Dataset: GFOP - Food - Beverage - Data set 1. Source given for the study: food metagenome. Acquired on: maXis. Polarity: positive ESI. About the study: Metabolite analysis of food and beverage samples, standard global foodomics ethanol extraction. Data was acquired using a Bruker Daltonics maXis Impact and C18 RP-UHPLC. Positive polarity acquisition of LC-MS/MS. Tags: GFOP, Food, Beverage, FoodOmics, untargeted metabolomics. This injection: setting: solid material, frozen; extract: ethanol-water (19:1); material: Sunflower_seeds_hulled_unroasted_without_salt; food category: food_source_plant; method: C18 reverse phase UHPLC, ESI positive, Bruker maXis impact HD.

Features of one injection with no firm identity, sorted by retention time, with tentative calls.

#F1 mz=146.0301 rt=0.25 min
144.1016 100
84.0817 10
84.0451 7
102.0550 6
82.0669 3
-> No annotation.

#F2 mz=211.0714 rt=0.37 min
165.0661 100 C8H9N2O2+ loss of CH2O2
111.0317 29 C5H5NO2+•
135.0552 20 C7H7N2O+ loss of C2H4O3
211.0715 18 C9H11N2O4+ precursor
147.0551 14 C8H7N2O+ loss of CH2O2 + H2O
106.0292 8 C6H4NO+
137.0711 7 C7H9N2O+ loss of C2H2O3
136.0624 7
166.0695 6
108.0452 6 C6H6NO+
120.0450 4 C7H6NO+ loss of C2H5NO3
79.0426 4
136.0403 3
119.0607 3
80.0504 3
138.0543 3
124.0404 2
107.0359 2
134.0480 2
107.0608 2
-> Tentatively 2-hydroxy-3-(pyridine-3-carbonylamino)propanoic acid, O=C(NCC(O)C(=O)O)c1cccnc1 (C9H10N2O4, [M+H]+). Class: Pyridines and derivatives. (p = 0.66).
Candidates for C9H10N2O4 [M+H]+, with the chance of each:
0.66 2-hydroxy-3-(pyridine-3-carbonylamino)propanoic acid, O=C(NCC(O)C(=O)O)c1cccnc1
0.34 other

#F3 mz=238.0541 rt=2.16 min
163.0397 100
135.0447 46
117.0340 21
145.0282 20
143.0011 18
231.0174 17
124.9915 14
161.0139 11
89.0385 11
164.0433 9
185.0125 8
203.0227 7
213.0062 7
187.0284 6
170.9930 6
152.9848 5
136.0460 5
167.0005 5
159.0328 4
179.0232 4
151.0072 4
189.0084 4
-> Probably not a sample metabolite as such: calcium adduct ion, CaC7H18O4S+. (p = 0.61)

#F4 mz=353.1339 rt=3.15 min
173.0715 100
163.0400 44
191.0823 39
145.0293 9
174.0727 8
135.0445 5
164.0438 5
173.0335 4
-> Mass differences fit C6H10O5 to 191.0823, C6H12O6 to 173.0715.

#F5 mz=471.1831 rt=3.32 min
471.1831 100 C20H32NaO11+ precursor
469.1688 56
163.0398 35
234.0866 32 C11H15NaO4+•
232.0707 18 C11H13NaO4+•
185.0441 9 C8H9O5+
259.0819 8 C11H15O7+
235.0884 8
201.0380 7 C6H10NaO6+
441.1806 6
233.0738 5
440.1696 5
309.1278 4
-> Ion C20H32NaO11+, likely [M+Na]+ of C20H32O11; structure open. A better scan would help confirm this. (p = 0.83).
Candidates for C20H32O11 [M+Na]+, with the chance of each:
0.15 COc1cc(CCCO)cc(OC)c1OC(CO)COC1OC(CO)C(O)C(O)C1O (in silico)
0.10 COc1cc(OC(CO)COC2OC(CO)C(O)C(O)C2O)c(OC)cc1CCCO
0.75 other

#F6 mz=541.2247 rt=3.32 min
541.2240 100 C24H38NaO12+ precursor
163.0390 24
539.2110 12
191.0834 8
140.0685 6
185.0958 5 C13H13O+
135.0421 5 C6H8NaO2+
-> Tentative composition C24H38NaO12+. A better scan would help confirm this. (p = 0.58)

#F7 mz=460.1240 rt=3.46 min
163.0394 100
124.0397 48 C6H6NO2+
145.0280 10 C9H5O2+
106.0288 10 C6H4NO+
280.0792 8
164.0417 7
241.0511 6
135.0449 6 C8H7O2+
298.0933 6 C13H16NO7+
125.0413 4
133.1011 3
111.0435 3
262.0722 3
177.0546 3
281.0822 3
265.0521 2
283.0591 2
-> Ion C22H22NO10+, likely [M+H]+ of C22H21NO10; structure open. Class: Organooxygen compounds. (p = 0.86)

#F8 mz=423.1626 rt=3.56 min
423.1622 100 C19H28NaO9+ precursor
149.0597 15 C9H9O2+
203.1074 6 C13H15O2+
237.0277 4
219.0186 3
150.0641 2
201.0095 2
175.1132 2
257.0990 1 C10H18NaO6+
221.1189 1
171.0422 1 C9H8NaO2+
405.1562 1
151.0663 1
211.0617 1
277.0790 1
319.0864 1
421.1163 1
349.0622 1
295.0800 1 C12H16NaO7+
203.0554 1 C8H11O6+
149.0270 1
121.0662 1
-> Composition C19H28NaO9+; not identified further. A better scan would help confirm this. (p = 0.91)

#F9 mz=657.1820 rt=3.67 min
299.0547 100 C16H11O6+
177.0548 79 C10H9O3+
137.0604 56 C8H9O2+
163.0393 39
149.0602 27 C9H9O2+
285.0760 23 C16H13O5+
300.0589 19
153.0552 17 C8H9O3+
191.0339 14 C10H7O4+
303.0868 12 C16H15O6+
151.0377 11
153.0181 11 C7H5O4+
301.0689 10
178.0588 9
275.0909 8 C15H15O5+
491.1177 7 C23H23O12+
273.0756 7 C15H13O5+
138.0640 5
179.0341 5 C9H7O4+
173.0229 5
123.0454 5
286.0831 5
-> Ion C32H33O15+, likely [M+H]+ of C32H32O15; structure open. (p = 0.87)

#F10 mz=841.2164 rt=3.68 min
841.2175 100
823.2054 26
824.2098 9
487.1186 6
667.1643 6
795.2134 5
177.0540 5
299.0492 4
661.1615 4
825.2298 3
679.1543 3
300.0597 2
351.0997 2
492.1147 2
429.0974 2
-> Mass differences fit H2O to 823.2054, CH2O2 to 795.2134.

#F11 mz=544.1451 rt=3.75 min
163.0392 100
146.0601 11 C9H8NO+
164.0428 11
172.0392 9 C10H6NO2+
319.0813 8 C16H15O7+
148.0398 6 C8H6NO2+
145.0291 5 C9H5O2+
135.0446 5 C8H7O2+
199.0605 4 C9H11O5+
379.1042 2
-> Tentatively O=C(C=Cc1ccc(O)c(O)c1)OC1CC(O)(C(=O)O)CC(O)C1OC(=O)CC1(O)C(=O)Nc2ccccc21 or a related isomer (C26H25NO12, [M+H]+). (p = 0.50).
Candidates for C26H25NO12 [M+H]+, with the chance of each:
0.21 O=C(C=Cc1ccc(O)c(O)c1)OC1CC(O)(C(=O)O)CC(O)C1OC(=O)CC1(O)C(=O)Nc2ccccc21
0.18 O=C(C=Cc1ccc(O)c(O)c1)OC1CC(O)(C(=O)O)CC(OC(=O)CC2(O)C(=O)Nc3ccccc32)C1O
0.04 O=C(C=Cc1ccc(O)c(O)c1)OC1C(O)CC(O)(C(=O)O)CC1OC(=O)CC1(O)C(=O)Nc2ccccc21 (in silico)
0.57 other

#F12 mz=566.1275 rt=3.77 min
566.1271 100 C26H25NNaO12+ precursor
230.0423 29 C10H9NNaO4+
404.0964 20 C17H19NNaO9+
163.0388 20
359.0727 4
520.1202 4 C25H23NNaO10+ loss of CH2O2
164.0421 3
405.0974 3
340.0773 3 C13H17NaO9+•
358.0852 3
377.0879 3 C18H17O9+
170.0210 2 C8H5NNaO2+
386.0875 2 C19H16NO8+
548.1127 2
145.0264 2 C7H6NaO2+
231.0431 2
146.0600 2 C9H8NO+
429.0735 2
185.0192 2
411.0621 2
135.0449 2 C8H7O2+
273.0269 1
-> Tentatively O=C(C=Cc1ccc(O)c(O)c1)OC1CC(O)(C(=O)O)CC(O)C1OC(=O)CC1(O)C(=O)Nc2ccccc21 or a related isomer (C26H25NO12, [M+Na]+). Class: Organooxygen compounds. (p = 0.51).
Candidates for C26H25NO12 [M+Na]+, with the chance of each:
0.26 O=C(C=Cc1ccc(O)c(O)c1)OC1CC(O)(C(=O)O)CC(OC(=O)CC2(O)C(=O)Nc3ccccc32)C1O
0.24 O=C(C=Cc1ccc(O)c(O)c1)OC1CC(O)(C(=O)O)CC(O)C1OC(=O)CC1(O)C(=O)Nc2ccccc21
0.03 O=C(C=Cc1ccc(O)c(O)c1)OC1C(O)CC(O)(C(=O)O)CC1OC(=O)CC1(O)C(=O)Nc2ccccc21 (in silico)
0.47 other

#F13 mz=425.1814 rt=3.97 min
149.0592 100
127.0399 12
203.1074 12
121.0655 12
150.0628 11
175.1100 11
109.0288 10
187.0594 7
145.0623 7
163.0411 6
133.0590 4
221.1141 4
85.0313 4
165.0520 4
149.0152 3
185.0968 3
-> Small ions: 121.0655 C8H9O+, 109.0288 C6H5O2+.

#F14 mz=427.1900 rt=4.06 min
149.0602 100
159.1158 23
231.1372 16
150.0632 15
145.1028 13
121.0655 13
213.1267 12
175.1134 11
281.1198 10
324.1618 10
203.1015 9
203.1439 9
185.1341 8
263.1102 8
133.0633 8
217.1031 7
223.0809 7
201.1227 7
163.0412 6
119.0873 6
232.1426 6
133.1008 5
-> Small ions: 133.1008 C10H13+, 121.0655 C8H9O+.

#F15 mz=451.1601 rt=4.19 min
163.0390 100
287.0543 41 C15H11O6+
135.0426 11
145.0289 9 C9H5O2+
164.0434 9
288.0583 8
111.0450 7 C6H7O2+
337.0970 4
139.0414 3
271.1166 3
289.0793 2
319.0805 2
272.1208 2
-> Tentative composition C22H27O10+. (p = 0.70)

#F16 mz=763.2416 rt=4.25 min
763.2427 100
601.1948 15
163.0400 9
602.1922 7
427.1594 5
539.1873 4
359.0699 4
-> Tentative composition C34H44NaO18+.

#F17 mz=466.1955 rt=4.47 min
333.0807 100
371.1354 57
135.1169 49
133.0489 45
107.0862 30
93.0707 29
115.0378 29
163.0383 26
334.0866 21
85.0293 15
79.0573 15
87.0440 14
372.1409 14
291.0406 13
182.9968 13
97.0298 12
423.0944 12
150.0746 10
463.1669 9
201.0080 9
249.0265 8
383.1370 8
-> Small ions: 135.1169 C10H15+, 107.0862 C8H11+, 93.0707 C7H9+, 87.0440 C4H7O2+.

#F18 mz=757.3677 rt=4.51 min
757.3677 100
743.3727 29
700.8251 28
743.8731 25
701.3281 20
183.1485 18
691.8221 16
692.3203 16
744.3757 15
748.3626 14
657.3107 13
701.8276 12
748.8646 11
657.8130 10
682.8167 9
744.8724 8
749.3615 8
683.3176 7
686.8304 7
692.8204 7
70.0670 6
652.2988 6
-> Unassigned.

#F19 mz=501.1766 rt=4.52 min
163.0393 100
337.0908 19
164.0401 15
145.0290 13 C9H5O2+
135.0429 9
123.0441 7 C7H7O2+
319.0805 7 C16H15O7+
144.0456 6
301.0693 6
177.0490 6
499.2112 5
-> Tentative composition C26H29O10+. (p = 0.73)

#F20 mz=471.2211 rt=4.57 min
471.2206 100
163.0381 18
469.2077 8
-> Tentative composition C21H36NaO10+. A better scan would help confirm this.

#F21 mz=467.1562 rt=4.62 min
219.1019 100 C13H15O3+
220.1060 15
177.0921 5 C11H13O2+
163.0403 5
159.0293 4 C6H7O5+
127.0388 4
109.0273 2
87.0066 2
221.1050 2
-> Tentative composition C22H27O11+. (p = 0.71).
Candidates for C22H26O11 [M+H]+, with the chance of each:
0.10 CCCCc1cc(=O)oc2cc(OC3OC(COC(=O)CC(=O)O)C(O)C(O)C3O)ccc12 (in silico)
0.04 CCCc1cc(=O)oc2c(C)c(OC3OC(COC(=O)CC(=O)O)C(O)C(O)C3O)ccc12 (in silico)
0.86 other

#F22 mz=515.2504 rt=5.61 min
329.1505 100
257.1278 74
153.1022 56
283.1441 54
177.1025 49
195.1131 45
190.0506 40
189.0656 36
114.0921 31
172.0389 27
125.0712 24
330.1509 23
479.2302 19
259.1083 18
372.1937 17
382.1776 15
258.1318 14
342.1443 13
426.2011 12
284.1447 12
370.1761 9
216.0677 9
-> Mass differences fit 2 H2O to 479.2302. Small ions: 153.1022 C8H13N2O+, 125.0712 C6H9N2O+, 114.0921 C6H12NO+.

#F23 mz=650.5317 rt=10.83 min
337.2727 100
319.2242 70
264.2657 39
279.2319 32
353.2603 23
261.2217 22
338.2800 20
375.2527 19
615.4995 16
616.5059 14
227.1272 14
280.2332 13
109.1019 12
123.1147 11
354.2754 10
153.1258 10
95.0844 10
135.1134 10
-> Small ions: 135.1134 C5H15N2O2+, 109.1019 C8H13+.
